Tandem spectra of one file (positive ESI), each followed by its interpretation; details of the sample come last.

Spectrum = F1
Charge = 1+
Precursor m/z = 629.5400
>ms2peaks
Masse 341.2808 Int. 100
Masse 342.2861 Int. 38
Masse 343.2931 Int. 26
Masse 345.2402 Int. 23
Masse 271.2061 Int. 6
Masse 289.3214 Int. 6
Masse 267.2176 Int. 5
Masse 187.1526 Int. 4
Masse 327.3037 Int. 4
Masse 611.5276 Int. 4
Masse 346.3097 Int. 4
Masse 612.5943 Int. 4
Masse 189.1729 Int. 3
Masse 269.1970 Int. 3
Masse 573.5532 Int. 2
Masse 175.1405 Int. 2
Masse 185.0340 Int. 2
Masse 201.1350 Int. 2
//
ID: Tentative formulas, best first: C36H73N2O6+ (score 0.78, explains 62%). If right, neutral C36H72N2O6, [M+H]+. Under C36H73N2O6+: fragment formulas: 345.2402 C22H33O3+, 343.2931 C19H39N2O3+, 341.2808 C24H37O+. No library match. Observed at 75.2 min.

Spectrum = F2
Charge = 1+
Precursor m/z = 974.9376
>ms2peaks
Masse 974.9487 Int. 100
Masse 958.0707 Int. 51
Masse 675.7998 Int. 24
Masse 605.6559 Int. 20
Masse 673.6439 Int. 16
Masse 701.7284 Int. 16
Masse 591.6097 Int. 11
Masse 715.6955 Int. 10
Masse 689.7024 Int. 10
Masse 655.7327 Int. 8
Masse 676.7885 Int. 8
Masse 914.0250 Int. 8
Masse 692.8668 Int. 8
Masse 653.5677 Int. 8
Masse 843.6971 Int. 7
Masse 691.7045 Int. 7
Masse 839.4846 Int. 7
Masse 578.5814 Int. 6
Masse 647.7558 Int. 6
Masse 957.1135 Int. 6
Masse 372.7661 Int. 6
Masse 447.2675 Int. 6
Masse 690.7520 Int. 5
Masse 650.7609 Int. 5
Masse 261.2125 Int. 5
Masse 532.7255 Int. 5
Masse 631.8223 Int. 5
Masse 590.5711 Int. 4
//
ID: Tentative composition C63H124NO5+. This scan alone may not settle the call. Observed at 75.2 min.

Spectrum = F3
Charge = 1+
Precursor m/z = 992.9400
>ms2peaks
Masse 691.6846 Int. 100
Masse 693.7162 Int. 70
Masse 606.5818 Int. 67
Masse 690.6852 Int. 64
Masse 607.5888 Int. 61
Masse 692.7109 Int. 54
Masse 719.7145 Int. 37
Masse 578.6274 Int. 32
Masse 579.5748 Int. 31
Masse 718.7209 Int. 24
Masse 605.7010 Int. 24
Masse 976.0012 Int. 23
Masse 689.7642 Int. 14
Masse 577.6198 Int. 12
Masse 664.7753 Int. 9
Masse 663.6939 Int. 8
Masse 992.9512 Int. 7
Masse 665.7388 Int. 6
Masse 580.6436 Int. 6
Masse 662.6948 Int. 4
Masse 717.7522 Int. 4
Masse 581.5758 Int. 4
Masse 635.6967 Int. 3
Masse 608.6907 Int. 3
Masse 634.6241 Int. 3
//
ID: Tentative composition C63H124NO6+. The selected precursor is its M+2 isotope peak. Observed at 75.3 min.

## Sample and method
Organism: Homo sapiens
Mass spectrometer: LTQ Orbitrap Velos
Preparation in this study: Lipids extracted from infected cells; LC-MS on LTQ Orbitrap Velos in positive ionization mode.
Sample metadata: material: cells; treatment: mock infection; strain: 2B4; time: 36 h post-infection; dose: MOI 5; method: lipidomics, positive ionization, LTQ Orbitrap Velos
Project: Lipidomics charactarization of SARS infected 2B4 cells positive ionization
Tags: proteomics
Repository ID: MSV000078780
